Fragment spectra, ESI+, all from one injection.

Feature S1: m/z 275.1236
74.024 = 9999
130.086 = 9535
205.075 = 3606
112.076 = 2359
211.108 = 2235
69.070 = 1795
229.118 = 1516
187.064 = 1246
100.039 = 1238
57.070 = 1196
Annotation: C11H19N2O6+; most likely C11H18N2O6 as [M+H]+. No structure assigned. Confidence 0.82. RT = 131 s.
Peak assignments: 229.118: C10H17N2O4+; 211.108: C10H15N2O3+; 205.075: C11H11NO3+•; 187.064: C11H9NO2+•; 130.086: C6H12NO2+; 112.076: C6H10NO+; 100.039: C4H6NO2+; 74.024: C2H4NO2+; 69.070: C5H9+; 57.070: C4H9+

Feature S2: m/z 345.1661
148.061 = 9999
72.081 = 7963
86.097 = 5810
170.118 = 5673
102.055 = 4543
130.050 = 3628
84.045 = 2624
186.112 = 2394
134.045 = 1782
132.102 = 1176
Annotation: Tentative composition C15H25N2O7+. Confidence 0.57. RT = 141 s.
Peak assignments: 186.112: C9H16NO3+; 170.118: C9H16NO2+; 148.061: C5H10NO4+; 134.045: C4H8NO4+; 132.102: C6H14NO2+; 130.050: C5H8NO3+; 102.055: C4H8NO2+; 86.097: C5H12N+; 84.045: C4H6NO+; 72.081: C4H10N+

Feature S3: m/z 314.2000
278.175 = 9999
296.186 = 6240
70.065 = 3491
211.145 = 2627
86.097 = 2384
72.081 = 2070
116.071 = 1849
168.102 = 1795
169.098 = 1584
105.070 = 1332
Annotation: By mass alone: 105.070 C8H9+, 86.097 C5H12N+, 72.081 C4H10N+, 70.065 C4H8N+. Often a marker: 86.097 (leucine or isoleucine immonium), 70.065 (proline immonium); isomers are possible. RT = 154 s

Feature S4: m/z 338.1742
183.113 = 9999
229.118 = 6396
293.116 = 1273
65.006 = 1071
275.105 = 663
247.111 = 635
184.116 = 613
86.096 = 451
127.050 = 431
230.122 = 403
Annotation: Losses from the precursor: C2H7N to 293.116. Tentative formulas, best first: C13H28N3O5S+ 0.12. RT = 122 s

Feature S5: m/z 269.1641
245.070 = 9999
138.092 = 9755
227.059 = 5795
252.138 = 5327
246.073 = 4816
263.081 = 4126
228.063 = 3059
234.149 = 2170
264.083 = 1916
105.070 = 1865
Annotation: Tentative composition C17H21N2O+. Much of the strong signal is not assigned to this ion. RT = 140 s

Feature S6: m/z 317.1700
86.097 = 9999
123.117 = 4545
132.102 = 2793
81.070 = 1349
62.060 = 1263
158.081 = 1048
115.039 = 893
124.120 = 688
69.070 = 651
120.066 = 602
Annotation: Tentative composition C14H25N2O6+. Likely class: Carboxylic acids and derivatives. Confidence 0.59. RT = 137 s.
Possible structures for C14H24N2O6 [M+H]+ (probability): CC(C)CC(NC(=O)C(=O)NC(CC(C)C)C(=O)O)C(=O)O, p=0.10; not listed, p=0.90
Peak assignments: 158.081: C7H12NO3+; 132.102: C6H14NO2+; 123.117: C9H15+; 120.066: C4H10NO3+; 115.039: C5H7O3+; 86.097: C5H12N+; 81.070: C6H9+; 69.070: C5H9+; 62.060: C2H8NO+

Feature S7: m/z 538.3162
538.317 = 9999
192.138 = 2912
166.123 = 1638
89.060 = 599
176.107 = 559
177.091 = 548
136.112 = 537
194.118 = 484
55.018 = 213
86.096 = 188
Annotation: By mass alone: 136.112 C9H14N+, 89.060 C4H9O2+, 86.096 C5H12N+, 55.018 C3H3O+. Often a marker: 89.060 (polyethylene glycol unit); isomers are possible. Tentative formulas, best first: C32H44NO6+ 0.44. RT = 179 s

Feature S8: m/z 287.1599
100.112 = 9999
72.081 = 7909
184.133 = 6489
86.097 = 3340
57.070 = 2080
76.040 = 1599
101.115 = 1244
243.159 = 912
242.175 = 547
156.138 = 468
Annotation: Tentative composition C13H23N2O5+. Confidence 0.57. RT = 162 s.
Peak assignments: 184.133: C10H18NO2+; 156.138: C9H18NO+; 100.112: C6H14N+; 86.097: C5H12N+; 76.040: C2H6NO2+; 72.081: C4H10N+; 57.070: C4H9+

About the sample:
Source given for the study: environmental samples
Instrument: Q Exactive
Preparation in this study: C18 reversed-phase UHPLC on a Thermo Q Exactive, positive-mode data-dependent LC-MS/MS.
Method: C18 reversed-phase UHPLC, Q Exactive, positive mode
Data set: EMP 500 Metabolomics
Tags: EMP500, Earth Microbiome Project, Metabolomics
